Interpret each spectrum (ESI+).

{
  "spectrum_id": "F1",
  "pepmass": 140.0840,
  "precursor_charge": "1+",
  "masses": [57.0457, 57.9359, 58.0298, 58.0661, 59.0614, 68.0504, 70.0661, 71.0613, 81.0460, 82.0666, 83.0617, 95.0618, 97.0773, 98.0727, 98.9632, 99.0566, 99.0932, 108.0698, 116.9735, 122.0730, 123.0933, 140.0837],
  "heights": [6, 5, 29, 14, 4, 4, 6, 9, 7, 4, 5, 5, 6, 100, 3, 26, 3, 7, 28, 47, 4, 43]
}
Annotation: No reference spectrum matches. No confident formula. Precursor loses H2O to 122.0730, C2H2O to 98.0727. Elutes at 7.5 min.

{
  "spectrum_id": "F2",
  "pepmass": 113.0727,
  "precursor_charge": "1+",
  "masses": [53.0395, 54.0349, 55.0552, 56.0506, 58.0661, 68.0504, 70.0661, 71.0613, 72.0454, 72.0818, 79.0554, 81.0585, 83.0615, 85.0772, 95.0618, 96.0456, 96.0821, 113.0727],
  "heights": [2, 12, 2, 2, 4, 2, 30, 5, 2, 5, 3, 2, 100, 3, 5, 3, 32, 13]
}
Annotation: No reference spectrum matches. No confident formula. Precursor loses CH2O to 83.0615, HNCO to 70.0661. Elutes at 7.6 min.

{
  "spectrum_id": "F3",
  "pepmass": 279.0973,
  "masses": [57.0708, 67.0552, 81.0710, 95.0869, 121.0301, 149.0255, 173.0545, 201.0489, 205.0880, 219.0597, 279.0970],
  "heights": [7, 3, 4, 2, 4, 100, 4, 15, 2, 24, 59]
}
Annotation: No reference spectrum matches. Tentative formulas, best first: C13H15N2O5+, score 0.18. Precursor loses C6H6 to 201.0489. Elutes at 7.7 min.

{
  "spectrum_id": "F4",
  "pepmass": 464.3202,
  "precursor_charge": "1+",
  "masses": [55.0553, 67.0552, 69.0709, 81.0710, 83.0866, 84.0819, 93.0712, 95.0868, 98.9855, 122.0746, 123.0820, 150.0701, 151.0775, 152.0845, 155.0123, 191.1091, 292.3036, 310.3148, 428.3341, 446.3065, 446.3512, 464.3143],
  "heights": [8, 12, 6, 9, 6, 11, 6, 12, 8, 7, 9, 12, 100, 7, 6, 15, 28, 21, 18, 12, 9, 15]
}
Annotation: Best ion formula, uncertain: C21H47NNaO8+. This ion alone may not settle the call. Much of the strong signal is not assigned to this ion. Elutes at 7.7 min.

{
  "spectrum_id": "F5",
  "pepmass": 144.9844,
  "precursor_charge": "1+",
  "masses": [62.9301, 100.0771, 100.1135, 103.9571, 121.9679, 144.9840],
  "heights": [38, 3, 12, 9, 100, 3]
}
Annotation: Likely inorganic or metal-containing ion. Elutes at 7.8 min.

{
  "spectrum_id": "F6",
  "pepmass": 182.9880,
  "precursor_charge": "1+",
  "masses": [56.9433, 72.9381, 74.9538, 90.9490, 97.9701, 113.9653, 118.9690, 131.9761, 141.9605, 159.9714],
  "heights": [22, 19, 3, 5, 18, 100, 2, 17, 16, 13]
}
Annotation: Likely inorganic or metal-containing ion. Elutes at 7.9 min.

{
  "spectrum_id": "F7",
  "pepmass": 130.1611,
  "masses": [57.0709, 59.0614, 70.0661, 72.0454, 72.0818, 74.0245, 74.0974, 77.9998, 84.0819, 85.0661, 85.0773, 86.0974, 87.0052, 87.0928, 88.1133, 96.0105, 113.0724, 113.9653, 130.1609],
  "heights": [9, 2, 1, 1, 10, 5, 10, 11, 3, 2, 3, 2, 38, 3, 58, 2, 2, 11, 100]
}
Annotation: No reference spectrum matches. No confident formula. Precursor loses C3H6 to 88.1133, C4H8 to 74.0974. Elutes at 7.9 min.

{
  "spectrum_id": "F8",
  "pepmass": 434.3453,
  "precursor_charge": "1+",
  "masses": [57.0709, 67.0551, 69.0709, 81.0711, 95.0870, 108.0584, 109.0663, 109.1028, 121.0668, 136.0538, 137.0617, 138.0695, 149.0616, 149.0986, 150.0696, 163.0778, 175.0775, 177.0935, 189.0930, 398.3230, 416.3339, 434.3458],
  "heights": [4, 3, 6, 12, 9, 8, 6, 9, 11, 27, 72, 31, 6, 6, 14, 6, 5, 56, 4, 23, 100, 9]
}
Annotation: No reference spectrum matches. No confident formula. Precursor loses H2O to 416.3339, 2 H2O to 398.3230. Elutes at 8.0 min.

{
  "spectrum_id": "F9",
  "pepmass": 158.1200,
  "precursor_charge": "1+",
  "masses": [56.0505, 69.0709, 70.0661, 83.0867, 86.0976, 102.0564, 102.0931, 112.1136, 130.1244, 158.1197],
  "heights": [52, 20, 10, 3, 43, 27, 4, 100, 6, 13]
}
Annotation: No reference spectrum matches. No confident formula. Precursor loses CH2O2 to 112.1136, C4H8 to 102.0564. Elutes at 8.1 min.

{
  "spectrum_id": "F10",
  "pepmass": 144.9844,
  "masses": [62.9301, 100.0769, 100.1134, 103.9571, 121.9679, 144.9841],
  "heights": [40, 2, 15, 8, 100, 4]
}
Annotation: Likely inorganic or metal-containing ion. Elutes at 8.3 min.

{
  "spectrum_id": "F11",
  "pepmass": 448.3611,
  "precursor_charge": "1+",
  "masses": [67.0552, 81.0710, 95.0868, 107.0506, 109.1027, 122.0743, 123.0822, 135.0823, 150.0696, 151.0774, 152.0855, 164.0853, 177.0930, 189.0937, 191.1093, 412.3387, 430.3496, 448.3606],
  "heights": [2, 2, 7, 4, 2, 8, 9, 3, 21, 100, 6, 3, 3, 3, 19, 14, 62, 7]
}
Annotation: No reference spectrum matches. No confident formula. Precursor loses H2O to 430.3496, 2 H2O to 412.3387. Elutes at 8.3 min.

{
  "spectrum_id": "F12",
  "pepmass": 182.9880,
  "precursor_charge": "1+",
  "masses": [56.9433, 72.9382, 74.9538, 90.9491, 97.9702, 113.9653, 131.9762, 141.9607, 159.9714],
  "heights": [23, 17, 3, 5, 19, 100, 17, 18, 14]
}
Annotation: Likely inorganic or metal-containing ion. Elutes at 8.4 min.

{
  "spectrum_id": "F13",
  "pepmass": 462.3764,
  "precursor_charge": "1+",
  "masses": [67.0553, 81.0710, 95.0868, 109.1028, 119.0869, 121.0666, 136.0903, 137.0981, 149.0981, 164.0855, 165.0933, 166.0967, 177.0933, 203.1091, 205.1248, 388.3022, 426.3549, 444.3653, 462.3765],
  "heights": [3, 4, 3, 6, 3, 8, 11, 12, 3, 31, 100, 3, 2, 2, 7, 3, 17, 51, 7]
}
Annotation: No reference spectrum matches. No confident formula. Precursor loses H2O to 444.3653, 2 H2O to 426.3549. Elutes at 8.5 min.

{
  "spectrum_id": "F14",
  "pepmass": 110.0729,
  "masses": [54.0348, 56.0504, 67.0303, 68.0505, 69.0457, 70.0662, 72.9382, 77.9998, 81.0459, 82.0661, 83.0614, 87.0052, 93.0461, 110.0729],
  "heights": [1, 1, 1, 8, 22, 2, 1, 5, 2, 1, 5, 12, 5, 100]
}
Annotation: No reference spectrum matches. No confident formula. Precursor loses NH3 to 93.0461, HCN to 83.0614. Elutes at 8.7 min.

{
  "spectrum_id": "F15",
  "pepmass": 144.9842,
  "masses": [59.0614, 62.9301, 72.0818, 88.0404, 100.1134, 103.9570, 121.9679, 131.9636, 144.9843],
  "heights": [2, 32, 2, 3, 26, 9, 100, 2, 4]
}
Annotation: Likely inorganic or metal-containing ion. Elutes at 8.8 min.

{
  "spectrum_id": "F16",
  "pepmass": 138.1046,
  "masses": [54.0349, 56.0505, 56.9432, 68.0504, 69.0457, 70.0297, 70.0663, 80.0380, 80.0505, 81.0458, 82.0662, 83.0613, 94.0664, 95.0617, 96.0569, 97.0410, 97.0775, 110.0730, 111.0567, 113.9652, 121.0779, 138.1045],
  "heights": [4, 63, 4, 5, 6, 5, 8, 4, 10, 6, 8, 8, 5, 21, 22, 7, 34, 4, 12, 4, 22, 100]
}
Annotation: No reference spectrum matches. No confident formula. Precursor loses NH3 to 121.0779, C3H6 to 96.0569. Elutes at 8.8 min.

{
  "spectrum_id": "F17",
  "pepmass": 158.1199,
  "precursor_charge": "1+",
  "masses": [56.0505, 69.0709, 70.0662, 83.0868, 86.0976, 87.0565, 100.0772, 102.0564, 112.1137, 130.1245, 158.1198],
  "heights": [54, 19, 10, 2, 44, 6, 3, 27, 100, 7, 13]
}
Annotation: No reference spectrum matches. No confident formula. Precursor loses CH2O2 to 112.1137, C4H8 to 102.0564. Elutes at 8.8 min.

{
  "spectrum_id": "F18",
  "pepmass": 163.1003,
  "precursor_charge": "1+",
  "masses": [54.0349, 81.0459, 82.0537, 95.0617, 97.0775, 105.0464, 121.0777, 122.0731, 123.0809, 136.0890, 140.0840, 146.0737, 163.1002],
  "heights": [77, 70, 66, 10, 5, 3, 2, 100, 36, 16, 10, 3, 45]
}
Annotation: Possibly a dimer of the ion at 82.0537. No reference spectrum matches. No confident formula. Precursor loses HCN to 136.0890. By mass alone: 123.0809 C8H11O+. Elutes at 8.8 min.

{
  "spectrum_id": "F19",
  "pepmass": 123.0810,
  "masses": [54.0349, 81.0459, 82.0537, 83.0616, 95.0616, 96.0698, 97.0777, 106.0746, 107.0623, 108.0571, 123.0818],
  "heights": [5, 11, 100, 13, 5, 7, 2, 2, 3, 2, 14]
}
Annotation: Best ion formula, uncertain: C8H11O+. A better scan would help confirm this. Much of the strong signal is not assigned to this ion. Elutes at 8.8 min.

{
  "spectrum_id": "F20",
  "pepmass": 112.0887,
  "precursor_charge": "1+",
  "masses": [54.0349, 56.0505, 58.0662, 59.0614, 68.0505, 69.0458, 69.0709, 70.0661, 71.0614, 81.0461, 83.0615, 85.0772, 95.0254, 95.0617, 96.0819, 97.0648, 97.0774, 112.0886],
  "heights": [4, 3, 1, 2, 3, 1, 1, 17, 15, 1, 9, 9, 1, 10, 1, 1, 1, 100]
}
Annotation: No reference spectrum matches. No confident formula. Precursor loses NH3 to 95.0617, HCN to 85.0772. By mass alone: 97.0648 C6H9O+. Elutes at 8.9 min.

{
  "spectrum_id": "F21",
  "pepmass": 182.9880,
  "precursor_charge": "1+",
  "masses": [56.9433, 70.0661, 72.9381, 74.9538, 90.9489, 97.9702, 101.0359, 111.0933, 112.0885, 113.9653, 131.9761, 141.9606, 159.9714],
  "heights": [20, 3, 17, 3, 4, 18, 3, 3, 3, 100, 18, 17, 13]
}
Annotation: Likely inorganic or metal-containing ion. Elutes at 8.9 min.

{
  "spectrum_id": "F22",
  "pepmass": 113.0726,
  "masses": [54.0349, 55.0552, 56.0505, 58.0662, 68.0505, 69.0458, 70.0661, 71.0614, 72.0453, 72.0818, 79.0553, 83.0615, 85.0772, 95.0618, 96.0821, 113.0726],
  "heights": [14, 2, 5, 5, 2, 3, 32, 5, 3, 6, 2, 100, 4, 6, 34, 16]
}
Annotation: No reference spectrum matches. No confident formula. Precursor loses CH2O to 83.0615, HNCO to 70.0661. Elutes at 8.9 min.

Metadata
Organism or sample type: Mus musculus
Acquired on: Q Exactive
Data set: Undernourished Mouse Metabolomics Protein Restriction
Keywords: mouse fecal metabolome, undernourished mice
